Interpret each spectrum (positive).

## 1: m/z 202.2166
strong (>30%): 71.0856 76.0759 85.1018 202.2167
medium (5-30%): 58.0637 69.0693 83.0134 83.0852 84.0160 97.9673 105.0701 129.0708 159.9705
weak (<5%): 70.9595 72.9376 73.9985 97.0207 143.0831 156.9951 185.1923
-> Likely formula C12H27NO ([M+H]+, ion C12H28NO+). This scan alone may not settle the call. It comes off at 3.6 min.
Peaks:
- 69.0693 C5H9+
- 71.0856 C5H11+
- 76.0759 C3H10NO+
- 83.0852 C6H11+
- 85.1018 C6H13+
- 202.2167 C12H28NO+ (precursor)

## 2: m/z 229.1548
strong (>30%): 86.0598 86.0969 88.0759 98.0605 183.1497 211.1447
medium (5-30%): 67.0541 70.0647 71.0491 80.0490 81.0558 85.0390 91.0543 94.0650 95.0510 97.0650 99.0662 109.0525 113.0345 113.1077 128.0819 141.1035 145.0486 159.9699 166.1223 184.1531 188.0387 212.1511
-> Ion formula probably C11H21N2O3+. Likely class: Carboxylic acids and derivatives. It comes off at 3.8 min.
Peaks:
- 67.0541 C5H7+
- 70.0647 C4H8N+
- 71.0491 C4H7O+
- 80.0490 C5H6N+
- 85.0390 C3H5N2O+
- 86.0598 C4H8NO+
- 86.0969 C5H12N+
- 88.0759 C4H10NO+
- 91.0543 C7H7+
- 94.0650 C6H8N+
- 97.0650 C6H9O+
- 98.0605 C5H8NO+
- 109.0525 C6H7NO+•
- 113.0345 C4H5N2O2+
- 113.1077 C6H13N2+
- 166.1223 C10H16NO+ (loss of CH5NO2)
- 183.1497 C10H19N2O+ (loss of CH2O2)
- 211.1447 C11H19N2O2+ (loss of H2O)

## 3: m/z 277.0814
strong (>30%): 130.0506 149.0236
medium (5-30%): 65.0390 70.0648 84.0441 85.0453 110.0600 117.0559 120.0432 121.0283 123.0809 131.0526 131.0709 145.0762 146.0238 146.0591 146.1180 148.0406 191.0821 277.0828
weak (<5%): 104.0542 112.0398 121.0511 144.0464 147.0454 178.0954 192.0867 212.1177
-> Ion formula probably C13H13N2O5+. It comes off at 3.8 min.
Peaks:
- 65.0390 C5H5+
- 70.0648 C4H8N+
- 84.0441 C4H6NO+
- 110.0600 C6H8NO+
- 112.0398 C5H6NO2+
- 121.0283 C7H5O2+
- 130.0506 C5H8NO3+
- 145.0762 C9H9N2+
- 149.0236 C8H5O3+
- 191.0821 C10H11N2O2+ (loss of C3H2O3)
- 277.0828 C13H13N2O5+ (precursor)

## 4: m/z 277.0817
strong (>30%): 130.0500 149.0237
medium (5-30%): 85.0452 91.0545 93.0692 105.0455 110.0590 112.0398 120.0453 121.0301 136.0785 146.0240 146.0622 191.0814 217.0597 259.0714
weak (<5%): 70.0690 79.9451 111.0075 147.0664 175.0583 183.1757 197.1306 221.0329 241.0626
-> Ion formula probably C13H13N2O5+. It comes off at 3.8 min.
Peaks:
- 91.0545 C7H7+
- 93.0692 C7H9+
- 105.0455 C6H5N2+
- 111.0075 C5H3O3+
- 112.0398 C5H6NO2+
- 120.0453 C7H6NO+
- 130.0500 C5H8NO3+
- 149.0237 C8H5O3+
- 191.0814 C10H11N2O2+ (loss of C3H2O3)
- 217.0597 C11H9N2O3+ (loss of C2H4O2)
- 259.0714 C13H11N2O4+ (loss of H2O)

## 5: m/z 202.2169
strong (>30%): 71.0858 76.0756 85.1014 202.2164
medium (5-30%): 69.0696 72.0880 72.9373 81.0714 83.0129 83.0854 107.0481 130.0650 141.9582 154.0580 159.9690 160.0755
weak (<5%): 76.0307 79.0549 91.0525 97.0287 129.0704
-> Likely formula C12H27NO ([M+H]+, ion C12H28NO+). It comes off at 3.6 min.
Peaks:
- 69.0696 C5H9+
- 71.0858 C5H11+
- 76.0756 C3H10NO+
- 83.0854 C6H11+
- 85.1014 C6H13+
- 202.2164 C12H28NO+ (precursor)

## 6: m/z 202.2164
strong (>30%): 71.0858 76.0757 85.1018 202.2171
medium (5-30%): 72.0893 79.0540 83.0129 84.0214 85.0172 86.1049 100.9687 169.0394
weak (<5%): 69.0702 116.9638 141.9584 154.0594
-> Likely formula C12H27NO ([M+H]+, ion C12H28NO+). This scan alone may not settle the call. It comes off at 3.6 min.
Peaks:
- 69.0702 C5H9+
- 71.0858 C5H11+
- 76.0757 C3H10NO+
- 85.1018 C6H13+
- 202.2171 C12H28NO+ (precursor)

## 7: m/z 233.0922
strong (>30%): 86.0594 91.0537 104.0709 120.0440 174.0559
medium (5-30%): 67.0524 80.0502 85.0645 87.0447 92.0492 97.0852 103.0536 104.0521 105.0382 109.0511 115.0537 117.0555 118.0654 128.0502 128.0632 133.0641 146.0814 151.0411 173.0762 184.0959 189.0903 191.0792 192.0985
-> Ion formula probably C12H13N2O3+. This scan alone may not settle the call. It comes off at 3.8 min.

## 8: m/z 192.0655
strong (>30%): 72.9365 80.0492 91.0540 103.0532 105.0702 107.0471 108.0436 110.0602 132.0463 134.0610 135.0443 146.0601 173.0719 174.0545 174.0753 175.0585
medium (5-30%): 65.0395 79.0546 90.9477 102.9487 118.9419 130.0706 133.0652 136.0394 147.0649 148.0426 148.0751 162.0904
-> Ion formula probably C10H10NO3+. It comes off at 3.9 min.

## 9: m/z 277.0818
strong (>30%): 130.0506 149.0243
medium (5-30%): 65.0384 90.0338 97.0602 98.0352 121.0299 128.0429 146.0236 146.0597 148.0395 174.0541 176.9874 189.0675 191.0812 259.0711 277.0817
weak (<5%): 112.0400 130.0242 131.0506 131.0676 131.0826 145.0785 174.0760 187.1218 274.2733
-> Ion formula probably C13H13N2O5+. It comes off at 3.8 min.
Peaks:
- 65.0384 C5H5+
- 90.0338 C6H4N+
- 112.0400 C5H6NO2+
- 130.0506 C5H8NO3+
- 146.0597 C9H8NO+
- 148.0395 C8H6NO2+
- 149.0243 C8H5O3+
- 174.0541 C10H8NO2+
- 191.0812 C10H11N2O2+ (loss of C3H2O3)
- 259.0711 C13H11N2O4+ (loss of H2O)
- 277.0817 C13H13N2O5+ (precursor)

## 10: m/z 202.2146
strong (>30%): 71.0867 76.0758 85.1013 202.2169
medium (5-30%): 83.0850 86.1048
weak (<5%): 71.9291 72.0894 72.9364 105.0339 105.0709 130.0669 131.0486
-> Likely formula C12H27NO ([M+H]+, ion C12H28NO+). This scan alone may not settle the call. It comes off at 3.7 min.
Peaks:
- 76.0758 C3H10NO+
- 83.0850 C6H11+
- 85.1013 C6H13+
- 202.2169 C12H28NO+ (precursor)

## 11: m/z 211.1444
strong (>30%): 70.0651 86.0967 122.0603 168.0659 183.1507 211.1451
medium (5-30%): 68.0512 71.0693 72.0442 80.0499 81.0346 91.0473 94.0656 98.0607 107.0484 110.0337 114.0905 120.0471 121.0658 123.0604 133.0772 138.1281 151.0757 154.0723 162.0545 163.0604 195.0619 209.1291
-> Ion formula probably C11H19N2O2+. Likely class: Carboxylic acids and derivatives. It comes off at 3.7 min.
Peaks:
- 70.0651 C4H8N+
- 72.0442 C3H6NO+
- 80.0499 C5H6N+
- 86.0967 C5H12N+
- 94.0656 C6H8N+
- 98.0607 C5H8NO+
- 107.0484 C7H7O+
- 114.0905 C6H12NO+ (loss of C5H7NO)
- 121.0658 C8H9O+ (loss of C3H10N2O)
- 122.0603 C7H8NO+ (loss of C4H11NO)
- 138.1281 C9H16N+ (loss of C2H3NO2)
- 151.0757 C9H11O2+ (loss of C2H8N2)
- 211.1451 C11H19N2O2+ (precursor)

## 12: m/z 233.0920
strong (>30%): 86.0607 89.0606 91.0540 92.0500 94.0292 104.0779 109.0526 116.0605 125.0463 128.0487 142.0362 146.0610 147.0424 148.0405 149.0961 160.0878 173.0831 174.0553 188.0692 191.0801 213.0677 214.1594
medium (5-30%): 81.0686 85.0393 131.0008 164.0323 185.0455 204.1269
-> Ion formula probably C12H13N2O3+. This scan alone may not settle the call. It comes off at 4.0 min.

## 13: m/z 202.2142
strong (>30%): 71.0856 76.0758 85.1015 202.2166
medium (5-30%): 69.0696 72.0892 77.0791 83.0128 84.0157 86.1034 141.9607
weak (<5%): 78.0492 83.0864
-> Likely formula C12H27NO ([M+H]+, ion C12H28NO+). It comes off at 3.6 min.
Peaks:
- 69.0696 C5H9+
- 71.0856 C5H11+
- 76.0758 C3H10NO+
- 83.0864 C6H11+
- 85.1015 C6H13+
- 202.2166 C12H28NO+ (precursor)

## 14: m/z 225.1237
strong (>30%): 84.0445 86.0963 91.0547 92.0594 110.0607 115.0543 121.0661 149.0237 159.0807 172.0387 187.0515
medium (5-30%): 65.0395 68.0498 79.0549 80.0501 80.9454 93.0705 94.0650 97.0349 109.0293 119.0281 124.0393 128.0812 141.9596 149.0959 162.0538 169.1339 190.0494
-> Ion formula probably C11H17N2O3+. This scan alone may not settle the call. It comes off at 4.0 min.
Peaks:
- 65.0395 C5H5+
- 68.0498 C4H6N+
- 79.0549 C6H7+
- 80.0501 C5H6N+
- 84.0445 C4H6NO+
- 86.0963 C5H12N+
- 91.0547 C7H7+
- 93.0705 C7H9+
- 94.0650 C6H8N+
- 109.0293 C6H5O2+
- 110.0607 C6H8NO+
- 115.0543 C9H7+
- 124.0393 C6H6NO2+
- 149.0959 C10H13O+ (loss of CH4N2O2)
- 169.1339 C9H17N2O+ (loss of C2O2)

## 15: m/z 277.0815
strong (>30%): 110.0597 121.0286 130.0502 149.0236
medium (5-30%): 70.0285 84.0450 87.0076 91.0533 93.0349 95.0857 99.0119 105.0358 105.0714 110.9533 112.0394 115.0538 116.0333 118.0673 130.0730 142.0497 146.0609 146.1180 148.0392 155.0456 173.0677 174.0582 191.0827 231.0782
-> Likely formula C13H12N2O5 ([M+H]+, ion C13H13N2O5+). It comes off at 3.8 min.
Peaks:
- 70.0285 C3H4NO+
- 84.0450 C4H6NO+
- 87.0076 C3H3O3+
- 110.0597 C6H8NO+
- 112.0394 C5H6NO2+
- 115.0538 C9H7+
- 116.0333 C4H6NO3+
- 121.0286 C7H5O2+
- 130.0502 C5H8NO3+
- 142.0497 C6H8NO3+
- 146.0609 C9H8NO+
- 148.0392 C8H6NO2+
- 149.0236 C8H5O3+
- 155.0456 C6H7N2O3+
- 191.0827 C10H11N2O2+ (loss of C3H2O3)
Ranked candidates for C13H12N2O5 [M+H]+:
- 2-[(2,6-dioxopiperidin-3-yl)carbamoyl]benzoic acid, O=C1CCC(NC(=O)c2ccccc2C(=O)O)C(=O)N1: 0.20
- O=C1CCC(NC(=O)c2ccccc2C(=O)O)=C(O)N1: 0.03
- none of these: 0.77

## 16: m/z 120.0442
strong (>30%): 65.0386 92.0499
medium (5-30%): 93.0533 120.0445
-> [M+H-H2O]+ of C7H7NO2; probably 2-Aminobenzoic acid, Nc1ccccc1C(=O)O or a near isomer. It comes off at 4.0 min.
Peaks:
- 65.0386 C5H5+ (loss of C2HNO)
- 92.0499 C6H6N+ (loss of CO)
- 120.0445 C7H6NO+ (precursor)
Ranked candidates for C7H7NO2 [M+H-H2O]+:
- 2-Aminobenzoic acid, Nc1ccccc1C(=O)O: 0.47
- none of these: 0.53

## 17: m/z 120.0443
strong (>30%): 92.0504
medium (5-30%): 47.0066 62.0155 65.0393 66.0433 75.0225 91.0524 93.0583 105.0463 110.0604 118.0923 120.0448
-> Ion formula probably C7H6NO+. Another ion of the same compound would help confirm this. It comes off at 3.9 min.
Peaks:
- 65.0393 C5H5+ (loss of C2HNO)
- 92.0504 C6H6N+ (loss of CO)
- 120.0448 C7H6NO+ (precursor)

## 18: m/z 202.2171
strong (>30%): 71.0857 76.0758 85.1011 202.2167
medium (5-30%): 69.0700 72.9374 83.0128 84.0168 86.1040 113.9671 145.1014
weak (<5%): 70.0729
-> Likely formula C12H27NO ([M+H]+, ion C12H28NO+). It comes off at 3.6 min.
Peaks:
- 69.0700 C5H9+
- 71.0857 C5H11+
- 76.0758 C3H10NO+
- 85.1011 C6H13+
- 202.2167 C12H28NO+ (precursor)

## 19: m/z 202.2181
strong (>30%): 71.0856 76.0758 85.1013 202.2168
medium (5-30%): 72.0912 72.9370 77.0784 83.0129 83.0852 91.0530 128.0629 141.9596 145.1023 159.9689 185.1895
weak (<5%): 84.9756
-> By mass alone: 85.1013 C6H13+, 76.0758 C3H10NO+, 71.0856 C5H11+. No formula scored well. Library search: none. It comes off at 3.7 min.

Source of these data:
Organism: Penicillium chrysogenum
Instrument: impact II
Preparation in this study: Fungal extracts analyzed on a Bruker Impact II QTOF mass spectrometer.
Sample: material: fungal extract
Dataset: Set of Amazonian fungal strains part 3
